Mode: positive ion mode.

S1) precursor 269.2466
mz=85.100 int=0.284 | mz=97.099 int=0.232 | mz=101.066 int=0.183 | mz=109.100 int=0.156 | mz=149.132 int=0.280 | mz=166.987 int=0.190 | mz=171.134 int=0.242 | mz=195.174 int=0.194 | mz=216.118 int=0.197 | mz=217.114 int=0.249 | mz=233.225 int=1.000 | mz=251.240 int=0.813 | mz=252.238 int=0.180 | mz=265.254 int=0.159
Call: Ion formula C17H33O2+; adduct and structure open. Some main peaks are unassigned, so the spectrum may be mixed. Eluted at 10.0 min.

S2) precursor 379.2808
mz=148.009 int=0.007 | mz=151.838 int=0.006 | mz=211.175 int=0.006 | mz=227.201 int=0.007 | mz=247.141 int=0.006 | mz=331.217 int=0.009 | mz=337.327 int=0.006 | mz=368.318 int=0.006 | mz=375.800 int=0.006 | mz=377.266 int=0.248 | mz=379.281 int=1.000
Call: Tentative composition C21H40NaO4+. This scan alone may not settle the call. Eluted at 10.4 min.

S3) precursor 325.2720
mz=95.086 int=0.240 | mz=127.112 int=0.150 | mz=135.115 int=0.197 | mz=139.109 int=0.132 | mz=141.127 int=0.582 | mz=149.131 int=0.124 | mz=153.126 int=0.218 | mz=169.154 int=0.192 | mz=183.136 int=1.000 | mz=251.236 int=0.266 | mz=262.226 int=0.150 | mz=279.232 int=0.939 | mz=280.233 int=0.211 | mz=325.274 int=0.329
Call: C20H37O3+; most likely C20H36O3 as [M+H]+. No structure assigned. (p = 0.85). Eluted at 10.2 min.
Peaks: 95.086 C7H11+; 127.112 C8H15O+; 141.127 C9H17O+; 149.131 C11H17+; 153.126 C10H17O+; 183.136 C11H19O2+; 251.236 C17H31O+; 279.232 C18H31O2+; 325.274 C20H37O3+ precursor

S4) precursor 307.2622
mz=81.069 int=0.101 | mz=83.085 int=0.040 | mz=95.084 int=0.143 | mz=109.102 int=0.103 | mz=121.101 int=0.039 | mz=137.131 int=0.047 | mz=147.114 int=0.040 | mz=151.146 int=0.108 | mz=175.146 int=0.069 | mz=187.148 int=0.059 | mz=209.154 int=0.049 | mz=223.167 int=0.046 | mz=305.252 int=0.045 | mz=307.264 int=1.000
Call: Ion formula C20H35O2+; adduct and structure open. Eluted at 10.2 min.

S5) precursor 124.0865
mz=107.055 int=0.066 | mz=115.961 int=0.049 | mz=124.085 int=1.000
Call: Tentative composition C6H10N3+. This scan alone may not settle the call. Eluted at 10.0 min.

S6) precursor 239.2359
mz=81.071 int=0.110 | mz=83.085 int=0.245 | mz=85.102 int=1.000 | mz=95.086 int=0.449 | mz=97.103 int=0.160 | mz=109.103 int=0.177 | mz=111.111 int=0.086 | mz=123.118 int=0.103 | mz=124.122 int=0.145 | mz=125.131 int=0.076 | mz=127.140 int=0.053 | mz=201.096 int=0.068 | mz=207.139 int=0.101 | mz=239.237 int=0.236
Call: C16H31O+; most likely C16H32O2 as [M+H-H2O]+. No structure assigned. This scan alone may not settle the call. (p = 0.85). Eluted at 10.3 min.
Candidates for C16H32O2 [M+H-H2O]+, with the chance of each: 0.42 Palmitic acid, CCCCCCCCCCCCCCCC(=O)O; 0.03 2,3-dimethyltetradecanoic acid, CCCCCCCCCCCC(C)C(C)C(=O)O; 0.55 none of these
Peaks: 81.071 C6H9+; 83.085 C6H11+; 85.102 C6H13+; 95.086 C7H11+; 125.131 C9H17+; 239.237 C16H31O+ precursor

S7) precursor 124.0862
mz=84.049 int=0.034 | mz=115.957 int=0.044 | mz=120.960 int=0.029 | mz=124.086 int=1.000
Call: Tentative composition C6H10N3+. Eluted at 10.1 min.

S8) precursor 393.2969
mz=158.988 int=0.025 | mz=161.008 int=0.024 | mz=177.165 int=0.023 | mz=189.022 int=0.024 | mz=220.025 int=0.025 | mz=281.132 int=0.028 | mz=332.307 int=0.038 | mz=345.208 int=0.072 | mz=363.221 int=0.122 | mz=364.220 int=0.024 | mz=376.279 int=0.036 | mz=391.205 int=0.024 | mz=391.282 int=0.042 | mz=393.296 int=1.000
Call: Tentative composition C22H42NaO4+. Another ion of the same compound would help confirm this. Eluted at 10.2 min.

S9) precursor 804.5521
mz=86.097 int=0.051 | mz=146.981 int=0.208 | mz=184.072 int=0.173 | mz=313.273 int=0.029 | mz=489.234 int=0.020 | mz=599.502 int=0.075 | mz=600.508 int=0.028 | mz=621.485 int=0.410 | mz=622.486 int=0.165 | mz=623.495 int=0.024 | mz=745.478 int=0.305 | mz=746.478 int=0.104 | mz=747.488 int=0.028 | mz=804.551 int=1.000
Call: A weak lead: PC 36:4, C44H80NO8P, [M+Na]+. (p = 0.60). Eluted at 10.3 min.
Peaks: 86.097 C5H12N+; 146.981 C2H5NaO4P+; 313.273 C19H37O3+; 489.234 C25H39NaO6P+; 745.478 C41H71NaO8P+; 746.478 C41H72NaO8P+•; 747.488 C41H73NaO8P+; 804.551 C44H80NNaO8P+ precursor

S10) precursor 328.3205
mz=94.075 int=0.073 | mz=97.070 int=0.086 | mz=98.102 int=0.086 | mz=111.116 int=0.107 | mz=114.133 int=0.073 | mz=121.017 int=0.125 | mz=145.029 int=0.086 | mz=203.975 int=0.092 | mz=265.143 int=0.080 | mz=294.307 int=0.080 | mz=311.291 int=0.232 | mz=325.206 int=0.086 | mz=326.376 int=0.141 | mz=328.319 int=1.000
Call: Ion formula C20H42NO2+; adduct and structure open. Eluted at 10.0 min.

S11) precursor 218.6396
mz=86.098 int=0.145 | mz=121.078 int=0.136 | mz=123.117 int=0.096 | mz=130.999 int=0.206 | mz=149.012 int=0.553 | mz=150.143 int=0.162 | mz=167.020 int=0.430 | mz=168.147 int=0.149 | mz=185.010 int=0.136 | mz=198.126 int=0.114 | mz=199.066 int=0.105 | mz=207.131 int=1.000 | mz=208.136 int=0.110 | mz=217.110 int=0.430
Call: Not annotated. Eluted at 10.0 min.

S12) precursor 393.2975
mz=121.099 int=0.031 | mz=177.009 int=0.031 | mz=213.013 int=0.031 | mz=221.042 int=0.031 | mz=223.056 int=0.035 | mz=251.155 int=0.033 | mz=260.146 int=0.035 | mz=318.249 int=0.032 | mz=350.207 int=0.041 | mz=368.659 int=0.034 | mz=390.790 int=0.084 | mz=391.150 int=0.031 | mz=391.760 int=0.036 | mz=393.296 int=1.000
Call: Ion formula C22H42NaO4+; adduct and structure open. Another ion of the same compound would help confirm this. Eluted at 10.2 min.

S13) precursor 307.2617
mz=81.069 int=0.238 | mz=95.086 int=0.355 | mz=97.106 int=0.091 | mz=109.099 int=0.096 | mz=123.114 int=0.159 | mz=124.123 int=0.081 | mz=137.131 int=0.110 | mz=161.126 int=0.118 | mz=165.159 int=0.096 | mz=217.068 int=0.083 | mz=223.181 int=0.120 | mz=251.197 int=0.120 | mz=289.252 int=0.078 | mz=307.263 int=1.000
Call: Ion formula C20H35O2+; adduct and structure open. Eluted at 10.2 min.

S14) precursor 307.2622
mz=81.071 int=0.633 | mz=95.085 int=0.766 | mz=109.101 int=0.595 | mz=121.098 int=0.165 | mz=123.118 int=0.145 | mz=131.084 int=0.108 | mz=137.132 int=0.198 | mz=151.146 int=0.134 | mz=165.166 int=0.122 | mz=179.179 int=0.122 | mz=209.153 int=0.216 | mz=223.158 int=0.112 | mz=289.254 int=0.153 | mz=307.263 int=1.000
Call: C20H35O2+; most likely C20H34O2 as [M+H]+. No structure assigned. (p = 0.77). Eluted at 10.2 min.
Peaks: 81.071 C6H9+; 95.085 C7H11+; 109.101 C8H13+; 137.132 C10H17+; 179.179 C13H23+; 209.153 C13H21O2+; 289.254 C20H33O+; 307.263 C20H35O2+ precursor

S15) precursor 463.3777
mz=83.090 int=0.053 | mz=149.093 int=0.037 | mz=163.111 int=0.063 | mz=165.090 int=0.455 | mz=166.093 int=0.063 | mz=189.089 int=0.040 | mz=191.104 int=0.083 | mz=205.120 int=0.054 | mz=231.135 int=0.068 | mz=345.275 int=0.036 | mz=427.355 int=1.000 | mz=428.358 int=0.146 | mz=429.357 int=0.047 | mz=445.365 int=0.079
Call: [M+H]+ of C29H50O4; a weak lead is Cc1c(C)c2c(c(C)c1O)CCC(C)(CCCC(C)CCCC(C)(O)CCCC(C)(C)O)O2 or something close to it. (p = 0.51). Eluted at 10.1 min.
Candidates for C29H50O4 [M+H]+, with the chance of each: 0.37 Cc1c(C)c2c(c(C)c1O)CCC(C)(CCCC(C)CCCC(C)(O)CCCC(C)(C)O)O2; 0.10 CC1=C(C)C(=O)C(CCC(C)(O)CCCC(C)CCCC(C)CCCC(C)(C)O)=C(C)C1=O; 0.09 Cc1c(C)c2c(c(C)c1O)CCC(C)(CCCC(C)CC(O)CC(C)CCCC(C)(C)O)O2; 0.04 Cc1c(C)c2c(c(C)c1O)CC(O)C(C)(CCCC(C)CCCC(C)CCCC(C)CO)O2 (in silico); 0.40 none of these
Peaks: 163.111 C11H15O+; 165.090 C10H13O2+; 427.355 C29H47O2+; 445.365 C29H49O3+

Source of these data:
Organism or sample type: Mus musculus
Instrument: maXis
Sample: strain: C57Bl/6; time: 11 months; material: feces; antibiotics: none; health: NASH, obesity, HCC; treatment: high-fat diet; genotype: wild type; extract: ethanol-water (9:1); method: reverse phase C18, ESI positive, maXis Impact HD
Project: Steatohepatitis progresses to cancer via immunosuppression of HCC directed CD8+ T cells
